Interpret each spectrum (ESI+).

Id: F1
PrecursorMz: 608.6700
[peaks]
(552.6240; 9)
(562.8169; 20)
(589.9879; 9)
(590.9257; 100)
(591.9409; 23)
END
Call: Ion formula probably C41H86NO+. It comes off at 67.9 min.

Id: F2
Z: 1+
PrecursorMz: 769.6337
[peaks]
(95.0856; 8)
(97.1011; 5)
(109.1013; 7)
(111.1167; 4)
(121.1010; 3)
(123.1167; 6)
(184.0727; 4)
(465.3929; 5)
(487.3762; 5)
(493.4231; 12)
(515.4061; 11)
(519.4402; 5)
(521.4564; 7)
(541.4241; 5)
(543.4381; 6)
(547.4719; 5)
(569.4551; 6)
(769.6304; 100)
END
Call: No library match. No formula scored well. Fragments with one fitting formula: 123.1167 C9H15+, 121.1010 C9H13+, 111.1167 C8H15+, 109.1013 C8H13+, 97.1011 C7H13+, 95.0856 C7H11+. It comes off at 67.9 min.

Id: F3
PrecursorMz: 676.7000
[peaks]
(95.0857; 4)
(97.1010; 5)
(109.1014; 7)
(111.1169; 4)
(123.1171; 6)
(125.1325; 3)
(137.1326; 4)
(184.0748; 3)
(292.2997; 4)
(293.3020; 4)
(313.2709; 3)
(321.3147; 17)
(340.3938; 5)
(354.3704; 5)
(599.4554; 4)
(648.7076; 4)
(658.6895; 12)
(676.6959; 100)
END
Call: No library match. Ranked ion formulas (unconfirmed): C45H90NO2+ (78% of fragment height). If C45H90NO2+: assigned ions: 658.6895 C45H88NO+, 354.3704 C23H48NO+, 340.3938 C23H50N+, 321.3147 C22H41O+, 292.2997 C20H38N+, 137.1326 C10H17+, 125.1325 C9H17+, 123.1171 C9H15+, 111.1169 C8H15+, 109.1014 C8H13+, 97.1010 C7H13+, 95.0857 C7H11+. Precursor loses H2O to 658.6895, CO to 648.7076. It comes off at 68.0 min.

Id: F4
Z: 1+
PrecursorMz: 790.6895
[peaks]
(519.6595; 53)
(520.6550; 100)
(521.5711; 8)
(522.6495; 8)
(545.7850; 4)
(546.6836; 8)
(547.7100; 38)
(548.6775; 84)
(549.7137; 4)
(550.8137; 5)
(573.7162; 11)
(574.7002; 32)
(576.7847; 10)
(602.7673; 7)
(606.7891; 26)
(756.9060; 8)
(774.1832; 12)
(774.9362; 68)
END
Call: Ion formula probably C49H92NO6+. It comes off at 68.1 min.

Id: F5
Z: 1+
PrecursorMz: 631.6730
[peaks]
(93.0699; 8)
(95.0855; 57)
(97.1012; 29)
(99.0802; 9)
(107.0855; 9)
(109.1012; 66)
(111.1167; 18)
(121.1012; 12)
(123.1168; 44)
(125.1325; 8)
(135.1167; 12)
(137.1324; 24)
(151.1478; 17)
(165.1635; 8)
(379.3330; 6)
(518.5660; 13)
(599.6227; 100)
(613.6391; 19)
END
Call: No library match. No formula scored well. Fragments with one fitting formula: 165.1635 C12H21+, 151.1478 C11H19+, 137.1324 C10H17+, 135.1167 C10H15+, 125.1325 C9H17+, 123.1168 C9H15+, 121.1012 C9H13+, 111.1167 C8H15+, 109.1012 C8H13+, 107.0855 C8H11+, 97.1012 C7H13+, 95.0855 C7H11+, 93.0699 C7H9+. It comes off at 68.1 min.

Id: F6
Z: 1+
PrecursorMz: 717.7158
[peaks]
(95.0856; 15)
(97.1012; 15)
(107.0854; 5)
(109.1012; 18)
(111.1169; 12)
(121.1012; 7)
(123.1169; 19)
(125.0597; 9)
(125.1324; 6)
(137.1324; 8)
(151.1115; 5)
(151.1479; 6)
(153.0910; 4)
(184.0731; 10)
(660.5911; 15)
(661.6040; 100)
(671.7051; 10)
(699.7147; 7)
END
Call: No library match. No formula scored well. Fragments with one fitting formula: 151.1479 C11H19+, 137.1324 C10H17+, 125.1324 C9H17+, 123.1169 C9H15+, 121.1012 C9H13+, 111.1169 C8H15+, 109.1012 C8H13+, 97.1012 C7H13+, 95.0856 C7H11+. It comes off at 68.1 min.

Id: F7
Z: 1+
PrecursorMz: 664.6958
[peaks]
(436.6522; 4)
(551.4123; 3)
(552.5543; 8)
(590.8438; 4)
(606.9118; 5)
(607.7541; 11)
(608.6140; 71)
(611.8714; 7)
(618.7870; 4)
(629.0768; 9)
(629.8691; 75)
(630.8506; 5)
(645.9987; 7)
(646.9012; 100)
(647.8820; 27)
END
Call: Ion formula probably C44H90NO2+. A better scan would help confirm this. Much of the strong signal is not assigned to this ion. It comes off at 68.1 min.

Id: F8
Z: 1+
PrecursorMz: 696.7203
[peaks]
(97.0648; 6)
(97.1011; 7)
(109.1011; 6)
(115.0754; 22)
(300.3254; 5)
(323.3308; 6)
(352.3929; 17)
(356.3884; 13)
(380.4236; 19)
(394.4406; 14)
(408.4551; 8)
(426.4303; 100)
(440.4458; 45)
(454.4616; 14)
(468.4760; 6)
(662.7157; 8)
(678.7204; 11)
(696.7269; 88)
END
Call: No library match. Ranked ion formulas (unconfirmed): C45H94NO3+ (92% of fragment height). Fragments with one fitting formula: 109.1011 C8H13+, 97.1011 C7H13+. It comes off at 68.2 min.

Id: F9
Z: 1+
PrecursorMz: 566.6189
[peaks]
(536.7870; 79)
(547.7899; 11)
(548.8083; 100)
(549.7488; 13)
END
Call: Likely inorganic or metal-containing ion. A better scan would help confirm this. Confidence 0.72. It comes off at 68.2 min.

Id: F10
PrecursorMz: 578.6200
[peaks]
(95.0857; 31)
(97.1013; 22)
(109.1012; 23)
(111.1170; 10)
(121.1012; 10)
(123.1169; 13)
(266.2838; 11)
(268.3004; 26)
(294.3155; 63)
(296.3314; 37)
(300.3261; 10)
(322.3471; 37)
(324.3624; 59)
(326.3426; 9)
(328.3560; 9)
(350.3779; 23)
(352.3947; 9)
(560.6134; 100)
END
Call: C39H80NO+; most likely C39H79NO as [M+H]+. No structure assigned. Confidence 0.82. It comes off at 68.2 min.
Annotated peaks: 95.0857: C7H11+; 97.1013: C7H13+; 109.1012: C8H13+; 111.1170: C8H15+; 121.1012: C9H13+; 123.1169: C9H15+; 266.2838: C18H36N+; 268.3004: C18H38N+; 294.3155: C20H40N+; 296.3314: C20H42N+; 300.3261: C19H42NO+; 322.3471: C22H44N+; 324.3624: C22H46N+; 326.3426: C21H44NO+; 328.3560: C21H46NO+; 350.3779: C24H48N+; 352.3947: C24H50N+; 560.6134: C39H78N+ (H2O lost)

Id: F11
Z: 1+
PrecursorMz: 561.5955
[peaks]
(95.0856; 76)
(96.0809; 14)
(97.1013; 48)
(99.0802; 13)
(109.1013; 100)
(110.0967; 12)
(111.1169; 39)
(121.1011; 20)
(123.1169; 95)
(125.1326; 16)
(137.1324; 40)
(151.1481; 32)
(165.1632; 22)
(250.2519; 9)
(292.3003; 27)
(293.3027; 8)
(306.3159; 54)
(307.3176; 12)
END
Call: Ion formula probably C39H77O+. A better scan would help confirm this. Confidence 0.67. It comes off at 68.2 min.
Annotated peaks: 95.0856: C7H11+; 97.1013: C7H13+; 99.0802: C6H11O+; 109.1013: C8H13+; 111.1169: C8H15+; 121.1011: C9H13+; 123.1169: C9H15+; 125.1326: C9H17+; 137.1324: C10H17+; 151.1481: C11H19+; 165.1632: C12H21+
Ranked candidates for C39H76O [M+H]+: nonatriacont-30-en-2-one, CCCCCCCCC=CCCCCCCCCCCCCCCCCCCCCCCCCCCCC(C)=O 0.29; nonatriaconta-9,30-dien-20-ol, CCCCCCCCC=CCCCCCCCCCC(O)CCCCCCCCCC=CCCCCCCCC 0.04; none of these 0.67

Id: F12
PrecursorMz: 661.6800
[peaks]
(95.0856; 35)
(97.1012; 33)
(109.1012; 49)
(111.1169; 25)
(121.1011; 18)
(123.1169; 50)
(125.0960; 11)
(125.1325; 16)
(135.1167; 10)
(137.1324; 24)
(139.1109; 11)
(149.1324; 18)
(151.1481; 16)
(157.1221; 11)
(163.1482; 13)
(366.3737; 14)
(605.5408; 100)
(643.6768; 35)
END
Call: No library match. No formula scored well. Fragments with one fitting formula: 163.1482 C12H19+, 151.1481 C11H19+, 149.1324 C11H17+, 137.1324 C10H17+, 135.1167 C10H15+, 125.1325 C9H17+, 123.1169 C9H15+, 121.1011 C9H13+, 111.1169 C8H15+, 109.1012 C8H13+, 97.1012 C7H13+, 95.0856 C7H11+. It comes off at 68.3 min.

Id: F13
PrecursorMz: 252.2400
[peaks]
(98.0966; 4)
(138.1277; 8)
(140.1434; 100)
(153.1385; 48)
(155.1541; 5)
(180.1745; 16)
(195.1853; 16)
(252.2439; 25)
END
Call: C15H30N3+; most likely C15H29N3 as [M+H]+. No structure assigned. Confidence 0.76. It comes off at 68.3 min.
Annotated peaks: 138.1277: C9H16N+ (C6H14N2 lost); 140.1434: C9H18N+ (C6H12N2 lost); 153.1385: C9H17N2+ (C6H13N lost); 155.1541: C9H19N2+ (C6H11N lost); 180.1745: C12H22N+ (C3H8N2 lost); 195.1853: C12H23N2+ (C3H7N lost); 252.2439: C15H30N3+ (precursor)

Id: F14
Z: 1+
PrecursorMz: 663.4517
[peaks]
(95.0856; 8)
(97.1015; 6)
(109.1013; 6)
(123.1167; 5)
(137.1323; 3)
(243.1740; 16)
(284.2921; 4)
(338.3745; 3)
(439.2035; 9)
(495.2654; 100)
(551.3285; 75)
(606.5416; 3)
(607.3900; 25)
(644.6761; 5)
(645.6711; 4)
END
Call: [M+H]+ of C42H63O4P, probably Tris(2,4-di-tert-butylphenyl)phosphate, CC(C)(C)c1ccc(OP(=O)(Oc2ccc(C(C)(C)C)cc2C(C)(C)C)Oc2ccc(C(C)(C)C)cc2C(C)(C)C)c(C(C)(C)C)c1. Likely class: Organic phosphoric acids and derivatives. Confidence 0.77. It comes off at 68.4 min.
Annotated peaks: 95.0856: C7H11+; 97.1015: C7H13+; 109.1013: C8H13+; 123.1167: C9H15+; 243.1740: C17H23O+; 439.2035: C26H32O4P+; 495.2654: C30H40O4P+ (C12H24 lost); 551.3285: C34H48O4P+ (C8H16 lost); 607.3900: C38H56O4P+ (C4H8 lost)
Ranked candidates for C42H63O4P [M+H]+: Tris(2,4-di-tert-butylphenyl)phosphate, CC(C)(C)c1ccc(OP(=O)(Oc2ccc(C(C)(C)C)cc2C(C)(C)C)Oc2ccc(C(C)(C)C)cc2C(C)(C)C)c(C(C)(C)C)c1 0.77; tris(3,5-ditert-butylphenyl) phosphate, CC(C)(C)c1cc(OP(=O)(Oc2cc(C(C)(C)C)cc(C(C)(C)C)c2)Oc2cc(C(C)(C)C)cc(C(C)(C)C)c2)cc(C(C)(C)C)c1 0.04; none of these 0.19

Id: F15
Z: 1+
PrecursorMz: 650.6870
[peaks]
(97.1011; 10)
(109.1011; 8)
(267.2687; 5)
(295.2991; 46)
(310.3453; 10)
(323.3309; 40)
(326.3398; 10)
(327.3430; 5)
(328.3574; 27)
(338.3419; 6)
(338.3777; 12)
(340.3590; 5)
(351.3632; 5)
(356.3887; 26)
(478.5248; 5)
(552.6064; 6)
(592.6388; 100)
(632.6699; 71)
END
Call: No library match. No formula scored well. Fragments with one fitting formula: 109.1011 C8H13+, 97.1011 C7H13+. It comes off at 68.5 min.

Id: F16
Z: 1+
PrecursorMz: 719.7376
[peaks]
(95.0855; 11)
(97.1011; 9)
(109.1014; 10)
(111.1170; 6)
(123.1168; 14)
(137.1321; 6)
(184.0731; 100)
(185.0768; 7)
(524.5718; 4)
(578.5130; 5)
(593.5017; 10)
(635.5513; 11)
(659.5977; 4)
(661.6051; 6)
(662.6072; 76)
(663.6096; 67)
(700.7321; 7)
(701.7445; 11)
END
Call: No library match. No formula scored well. Fragments with one fitting formula: 137.1321 C10H17+, 123.1168 C9H15+, 111.1170 C8H15+, 109.1014 C8H13+, 97.1011 C7H13+, 95.0855 C7H11+. It comes off at 68.5 min.

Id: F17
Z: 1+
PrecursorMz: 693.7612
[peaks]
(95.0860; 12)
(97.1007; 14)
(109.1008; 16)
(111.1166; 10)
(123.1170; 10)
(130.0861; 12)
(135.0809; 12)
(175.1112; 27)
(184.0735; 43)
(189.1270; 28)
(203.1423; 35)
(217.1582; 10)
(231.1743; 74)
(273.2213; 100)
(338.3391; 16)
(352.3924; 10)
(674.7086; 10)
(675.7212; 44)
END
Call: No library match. No formula scored well. Fragments with one fitting formula: 123.1170 C9H15+, 111.1166 C8H15+, 109.1008 C8H13+, 97.1007 C7H13+, 95.0860 C7H11+. It comes off at 68.5 min.

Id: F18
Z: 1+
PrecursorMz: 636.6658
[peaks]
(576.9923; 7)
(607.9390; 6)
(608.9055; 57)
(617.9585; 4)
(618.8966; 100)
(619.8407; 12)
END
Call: Composition C42H86NO2+; not identified further. A better scan would help confirm this. It comes off at 68.6 min.

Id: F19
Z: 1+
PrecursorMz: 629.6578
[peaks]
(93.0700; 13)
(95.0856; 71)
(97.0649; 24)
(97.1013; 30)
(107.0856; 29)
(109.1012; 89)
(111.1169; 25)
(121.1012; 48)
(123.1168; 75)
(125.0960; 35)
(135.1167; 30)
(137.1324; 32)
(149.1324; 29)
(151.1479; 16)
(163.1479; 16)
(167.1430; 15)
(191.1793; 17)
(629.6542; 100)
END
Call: Ion formula probably C44H85O+. Confidence 0.77. It comes off at 68.6 min.
Annotated peaks: 93.0700: C7H9+; 95.0856: C7H11+; 97.0649: C6H9O+; 97.1013: C7H13+; 107.0856: C8H11+; 109.1012: C8H13+; 111.1169: C8H15+; 121.1012: C9H13+; 123.1168: C9H15+; 125.0960: C8H13O+; 135.1167: C10H15+; 137.1324: C10H17+; 149.1324: C11H17+; 151.1479: C11H19+; 163.1479: C12H19+; 167.1430: C11H19O+; 191.1793: C14H23+; 629.6542: C44H85O+ (precursor)

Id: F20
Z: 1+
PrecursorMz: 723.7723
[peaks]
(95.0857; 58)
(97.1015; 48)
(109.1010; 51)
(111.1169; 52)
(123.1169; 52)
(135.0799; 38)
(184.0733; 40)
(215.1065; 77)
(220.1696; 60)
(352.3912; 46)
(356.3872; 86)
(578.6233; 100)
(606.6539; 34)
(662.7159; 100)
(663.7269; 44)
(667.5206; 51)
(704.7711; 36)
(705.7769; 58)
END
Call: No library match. No formula scored well. Fragments with one fitting formula: 123.1169 C9H15+, 111.1169 C8H15+, 109.1010 C8H13+, 97.1015 C7H13+, 95.0857 C7H11+. It comes off at 68.6 min.

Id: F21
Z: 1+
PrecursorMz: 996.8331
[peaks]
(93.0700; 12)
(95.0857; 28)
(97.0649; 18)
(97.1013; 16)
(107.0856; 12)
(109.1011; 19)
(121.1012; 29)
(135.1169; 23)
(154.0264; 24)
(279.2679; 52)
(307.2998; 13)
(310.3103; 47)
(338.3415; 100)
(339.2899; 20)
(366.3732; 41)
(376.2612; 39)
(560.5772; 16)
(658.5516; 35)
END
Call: C59H115NO8P+; most likely C59H114NO8P as [M+H]+. No structure assigned. Confidence 0.78. It comes off at 68.7 min.
Annotated peaks: 93.0700: C7H9+; 95.0857: C7H11+; 97.0649: C6H9O+; 97.1013: C7H13+; 107.0856: C8H11+; 109.1011: C8H13+; 121.1012: C9H13+; 135.1169: C10H15+; 154.0264: C3H9NO4P+; 279.2679: C19H35O+; 307.2998: C21H39O+; 310.3103: C20H40NO+; 338.3415: C22H44NO+; 339.2899: C21H39O3+; 366.3732: C24H48NO+; 560.5772: C38H74NO+; 658.5516: C38H77NO5P+
Ranked candidates for C59H114NO8P [M+H]+: CCCCCCCCC=CCCCCCCCC(=O)OC(COC=CCCCCCCCCCCCCCCCC)COP(=O)(O)OCCNC(=O)CCCCCCCCCCCCCCCCC 0.21; none of these 0.79

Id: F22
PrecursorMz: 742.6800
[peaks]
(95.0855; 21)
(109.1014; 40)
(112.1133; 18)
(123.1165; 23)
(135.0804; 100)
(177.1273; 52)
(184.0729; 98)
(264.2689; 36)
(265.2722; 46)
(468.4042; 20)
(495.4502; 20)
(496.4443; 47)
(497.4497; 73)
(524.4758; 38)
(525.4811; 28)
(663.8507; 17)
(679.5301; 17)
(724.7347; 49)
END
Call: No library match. No formula scored well. Fragments with one fitting formula: 123.1165 C9H15+, 112.1133 C7H14N+, 109.1014 C8H13+, 95.0855 C7H11+. It comes off at 68.8 min.

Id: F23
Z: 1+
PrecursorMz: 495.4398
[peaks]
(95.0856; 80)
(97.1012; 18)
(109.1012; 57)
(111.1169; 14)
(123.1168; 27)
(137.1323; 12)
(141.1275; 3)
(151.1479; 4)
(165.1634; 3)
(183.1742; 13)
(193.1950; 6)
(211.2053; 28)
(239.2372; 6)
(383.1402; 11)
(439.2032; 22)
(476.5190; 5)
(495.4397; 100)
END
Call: Ion formula probably C31H59O4+. It comes off at 68.8 min.
Annotated peaks: 95.0856: C7H11+; 97.1012: C7H13+; 109.1012: C8H13+; 111.1169: C8H15+; 123.1168: C9H15+; 137.1323: C10H17+; 151.1479: C11H19+; 183.1742: C12H23O+; 193.1950: C14H25+; 211.2053: C14H27O+; 239.2372: C16H31O+; 495.4397: C31H59O4+ (precursor)

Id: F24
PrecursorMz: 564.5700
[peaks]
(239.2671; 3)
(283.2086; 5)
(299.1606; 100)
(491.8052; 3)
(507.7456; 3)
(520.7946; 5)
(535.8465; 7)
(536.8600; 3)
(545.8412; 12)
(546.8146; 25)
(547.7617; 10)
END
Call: Composition C37H74NO2+; not identified further. A better scan would help confirm this. It comes off at 68.8 min.

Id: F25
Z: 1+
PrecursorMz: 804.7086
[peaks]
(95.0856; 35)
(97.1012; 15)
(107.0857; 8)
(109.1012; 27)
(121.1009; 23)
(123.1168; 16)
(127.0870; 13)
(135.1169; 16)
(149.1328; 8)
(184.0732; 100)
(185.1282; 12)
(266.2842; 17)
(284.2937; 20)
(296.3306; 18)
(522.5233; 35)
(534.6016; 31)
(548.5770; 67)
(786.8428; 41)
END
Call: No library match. No formula scored well. Fragments with one fitting formula: 149.1328 C11H17+, 135.1169 C10H15+, 123.1168 C9H15+, 121.1009 C9H13+, 109.1012 C8H13+, 107.0857 C8H11+, 97.1012 C7H13+, 95.0856 C7H11+. It comes off at 68.8 min.

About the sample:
Organism: Homo sapiens
Acquired on: LTQ Orbitrap Velos
Study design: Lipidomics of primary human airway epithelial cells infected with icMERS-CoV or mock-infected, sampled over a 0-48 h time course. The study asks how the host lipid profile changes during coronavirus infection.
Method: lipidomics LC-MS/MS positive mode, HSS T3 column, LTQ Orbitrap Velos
Material: primary human airway epithelial cells
Treatment: icMERS-CoV infection
Time: 36 h
Dataset: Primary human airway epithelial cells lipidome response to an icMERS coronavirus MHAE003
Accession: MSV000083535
